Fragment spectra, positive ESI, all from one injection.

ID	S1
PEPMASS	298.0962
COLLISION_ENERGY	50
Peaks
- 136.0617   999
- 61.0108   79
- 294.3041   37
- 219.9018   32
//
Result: [M+H]+ of C11H15N5O3S; a weak lead is 5'-methylthioadenosine, CSCC1OC(n2cnc3c(N)ncnc32)C(O)C1O or something close to it. Estimated probability 0.52. It comes off at 94 s.
Peaks:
136.0617 = C5H6N5+
61.0108 = C2H5S+
Possible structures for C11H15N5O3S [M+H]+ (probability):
30% 5'-methylthioadenosine, CSCC1OC(n2cnc3c(N)ncnc32)C(O)C1O
70% something else

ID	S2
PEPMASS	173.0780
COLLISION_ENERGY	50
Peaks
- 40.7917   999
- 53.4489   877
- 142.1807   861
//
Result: Tentative composition C6H14NaO4+. This ion alone may not settle the call. Some main peaks are unassigned, so the spectrum may be mixed. It comes off at 94 s.

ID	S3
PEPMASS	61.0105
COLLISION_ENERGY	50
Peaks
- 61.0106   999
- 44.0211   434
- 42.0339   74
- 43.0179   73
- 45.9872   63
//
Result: Composition C2H5S+; not identified further. This ion alone may not settle the call. It comes off at 94 s.

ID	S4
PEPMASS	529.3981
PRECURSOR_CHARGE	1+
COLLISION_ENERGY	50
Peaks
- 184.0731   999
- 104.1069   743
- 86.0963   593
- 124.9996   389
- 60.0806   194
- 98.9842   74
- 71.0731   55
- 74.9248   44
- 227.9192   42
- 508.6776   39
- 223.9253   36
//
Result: Ranked ion formulas (unconfirmed): C25H58N2O7P+, score 0.09. Low-mass fragments fit 104.1069 C5H14NO+, 86.0963 C5H12N+, 60.0806 C3H10N+. Often a marker: 104.1069 (choline); isomers are possible. It comes off at 94 s.

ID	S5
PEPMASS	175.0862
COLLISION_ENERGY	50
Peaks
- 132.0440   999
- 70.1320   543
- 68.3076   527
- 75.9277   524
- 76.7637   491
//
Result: Composition C10H11N2O+; not identified further. A better scan would help confirm this. Some main peaks are unassigned, so the spectrum may be mixed. It comes off at 94 s.

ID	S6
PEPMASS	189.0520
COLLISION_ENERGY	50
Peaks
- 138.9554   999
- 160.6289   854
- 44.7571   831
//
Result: Tentative composition C6H14KO4+. This ion alone may not settle the call. Some main peaks are unassigned, so the spectrum may be mixed. It comes off at 94 s.

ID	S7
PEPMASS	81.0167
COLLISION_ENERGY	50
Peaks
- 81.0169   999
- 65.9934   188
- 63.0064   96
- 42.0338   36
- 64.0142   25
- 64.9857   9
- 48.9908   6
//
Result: Neutral losses: H2O to 63.0064. Low-mass fragments fit 42.0338 C2H4N+. It comes off at 94 s.

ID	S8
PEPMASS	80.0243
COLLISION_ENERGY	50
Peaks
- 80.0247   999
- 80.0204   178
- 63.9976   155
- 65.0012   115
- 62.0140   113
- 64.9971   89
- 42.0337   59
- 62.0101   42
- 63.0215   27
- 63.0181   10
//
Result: Composition C2H7OS+; not identified further. What was isolated is the M+1 isotope of that ion. It comes off at 94 s.

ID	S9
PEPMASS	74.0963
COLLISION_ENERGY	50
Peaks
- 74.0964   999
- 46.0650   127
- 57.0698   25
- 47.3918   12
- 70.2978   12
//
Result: Composition C4H12N+; not identified further. Likely class: Organonitrogen compounds. Estimated probability 1.00. It comes off at 94 s.
Peaks:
74.0964 = precursor
57.0698 = C4H9+ (NH3 lost)
46.0650 = C2H8N+ (C2H4 lost)

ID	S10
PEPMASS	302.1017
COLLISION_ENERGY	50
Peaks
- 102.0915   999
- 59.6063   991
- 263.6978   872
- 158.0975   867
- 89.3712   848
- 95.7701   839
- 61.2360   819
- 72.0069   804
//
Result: Composition C16H16NO5+; not identified further. A better scan would help confirm this. Some main peaks are unassigned, so the spectrum may be mixed. The spectrum may be mixed. It comes off at 95 s.

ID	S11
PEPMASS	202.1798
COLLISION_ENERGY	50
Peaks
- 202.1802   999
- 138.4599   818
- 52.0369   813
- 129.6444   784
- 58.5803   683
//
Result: Composition C11H24NO2+; not identified further. A better scan would help confirm this. Some main peaks are unassigned, so the spectrum may be mixed. It comes off at 95 s.

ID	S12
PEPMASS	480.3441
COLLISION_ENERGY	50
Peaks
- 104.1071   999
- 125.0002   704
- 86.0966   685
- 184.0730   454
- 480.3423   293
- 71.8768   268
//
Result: Likely formula C24H50NO6P ([M+H]+, ion C24H51NO6P+). Likely class: Glycerophospholipids. Estimated probability 0.80. It comes off at 95 s.
Peaks:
480.3423 = precursor
184.0730 = C5H15NO4P+
125.0002 = C2H6O4P+
104.1071 = C5H14NO+
86.0966 = C5H12N+

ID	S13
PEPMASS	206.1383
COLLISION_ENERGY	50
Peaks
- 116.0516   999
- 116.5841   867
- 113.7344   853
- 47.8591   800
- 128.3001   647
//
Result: Composition C9H20NO4+; not identified further. A better scan would help confirm this. Some main peaks are unassigned, so the spectrum may be mixed. It comes off at 95 s.

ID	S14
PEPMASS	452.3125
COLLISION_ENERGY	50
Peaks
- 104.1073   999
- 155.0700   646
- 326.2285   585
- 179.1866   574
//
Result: A weak lead: LPC O-14:1, C22H46NO6P, [M+H]+. Estimated probability 0.51. It comes off at 95 s.
Peaks:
155.0700 = C8H11O3+
104.1073 = C5H14NO+

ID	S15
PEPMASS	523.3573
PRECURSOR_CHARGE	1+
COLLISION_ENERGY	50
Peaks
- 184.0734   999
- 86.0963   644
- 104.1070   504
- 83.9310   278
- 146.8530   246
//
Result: Composition C26H53NO7P+; not identified further. Likely class: Glycerophospholipids. What was isolated is the M+1 isotope of that ion. Estimated probability 0.97. It comes off at 95 s.

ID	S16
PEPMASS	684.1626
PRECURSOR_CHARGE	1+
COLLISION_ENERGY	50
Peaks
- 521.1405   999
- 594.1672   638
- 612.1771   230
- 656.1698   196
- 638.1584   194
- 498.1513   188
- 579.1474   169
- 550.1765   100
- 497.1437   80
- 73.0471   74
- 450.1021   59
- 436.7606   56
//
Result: Ranked ion formulas (unconfirmed): C24H35N3O18P+, score 0.11. Neutral losses: CO to 656.1698, CH2O2 to 638.1584. It comes off at 95 s.

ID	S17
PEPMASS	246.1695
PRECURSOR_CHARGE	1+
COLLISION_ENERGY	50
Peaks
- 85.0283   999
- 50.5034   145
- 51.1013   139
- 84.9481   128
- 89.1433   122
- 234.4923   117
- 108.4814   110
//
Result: Composition C12H24NO4+; not identified further. A better scan would help confirm this. Estimated probability 0.96. It comes off at 96 s.
Peaks:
85.0283 = C4H5O2+

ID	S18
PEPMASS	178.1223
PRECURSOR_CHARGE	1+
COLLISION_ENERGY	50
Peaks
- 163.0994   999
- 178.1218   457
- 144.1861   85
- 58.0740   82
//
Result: Likely formula C11H15NO ([M+H]+, ion C11H16NO+). Estimated probability 0.82. It comes off at 96 s.
Peaks:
178.1218 = precursor
163.0994 = C10H13NO+•
Possible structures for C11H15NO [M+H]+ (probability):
14% 2-ethyl-5,6,7,8-tetrahydro-1H-quinolin-4-one, CCc1cc(=O)c2c([nH]1)CCCC2
86% something else

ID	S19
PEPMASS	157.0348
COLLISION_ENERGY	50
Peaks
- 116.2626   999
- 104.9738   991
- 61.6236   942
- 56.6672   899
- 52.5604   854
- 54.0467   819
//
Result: Tentative composition C4H13O2S2+. A better scan would help confirm this. Some main peaks are unassigned, so the spectrum may be mixed. It comes off at 96 s.

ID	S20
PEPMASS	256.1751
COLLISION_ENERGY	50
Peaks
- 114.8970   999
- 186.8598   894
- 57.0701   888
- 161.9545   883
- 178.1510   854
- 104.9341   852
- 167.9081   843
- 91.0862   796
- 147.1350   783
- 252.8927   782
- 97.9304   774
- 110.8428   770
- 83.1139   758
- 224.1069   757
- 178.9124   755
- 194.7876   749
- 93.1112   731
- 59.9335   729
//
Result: Tentative composition C10H26NO6+. A better scan would help confirm this. Some main peaks are unassigned, so the spectrum may be mixed. It comes off at 97 s.

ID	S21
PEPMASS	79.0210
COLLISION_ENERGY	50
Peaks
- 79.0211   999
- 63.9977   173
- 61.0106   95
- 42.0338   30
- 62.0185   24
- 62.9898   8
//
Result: Likely Dimethyl sulfoxide, C[S+](C)[O-] (C2H6OS, [M+H]+). Estimated probability 0.89. It comes off at 97 s.
Peaks:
79.0211 = precursor
62.9898 = CH3OS+ (CH4 lost)
61.0106 = C2H5S+ (H2O lost)
Possible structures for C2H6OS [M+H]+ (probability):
89% Dimethyl sulfoxide, C[S+](C)[O-]
11% something else

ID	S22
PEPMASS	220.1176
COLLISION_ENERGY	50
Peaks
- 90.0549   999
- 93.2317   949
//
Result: Likely formula C9H17NO5 ([M+H]+, ion C9H18NO5+). A better scan would help confirm this. Estimated probability 0.78. It comes off at 97 s.
Peaks:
90.0549 = C3H8NO2+
Possible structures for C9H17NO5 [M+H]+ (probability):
33% pantothenic acid, CC(C)(CO)C(O)C(=O)NCCC(=O)O
67% something else

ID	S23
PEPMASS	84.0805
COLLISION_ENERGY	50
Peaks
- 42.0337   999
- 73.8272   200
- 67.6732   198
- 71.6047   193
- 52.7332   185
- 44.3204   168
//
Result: Composition C5H10N+; not identified further. A better scan would help confirm this. Estimated probability 0.97. It comes off at 98 s.
Peaks:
42.0337 = C2H4N+ (C3H6 lost)

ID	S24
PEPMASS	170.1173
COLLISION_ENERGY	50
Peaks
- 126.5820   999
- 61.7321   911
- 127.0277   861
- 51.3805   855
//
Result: Composition C9H16NO2+; not identified further. A better scan would help confirm this. Some main peaks are unassigned, so the spectrum may be mixed. It comes off at 98 s.

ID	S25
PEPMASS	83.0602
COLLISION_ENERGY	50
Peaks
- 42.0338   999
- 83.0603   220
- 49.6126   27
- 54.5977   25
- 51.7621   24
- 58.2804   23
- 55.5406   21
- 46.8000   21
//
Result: Composition C4H7N2+; not identified further. A better scan would help confirm this. Estimated probability 0.98. It comes off at 98 s.
Peaks:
83.0603 = precursor
42.0338 = C2H4N+ (C2H3N lost)

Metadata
Mass spectrometer: Thermo Orbitrap Exploris 240
Run type: pooled QC
This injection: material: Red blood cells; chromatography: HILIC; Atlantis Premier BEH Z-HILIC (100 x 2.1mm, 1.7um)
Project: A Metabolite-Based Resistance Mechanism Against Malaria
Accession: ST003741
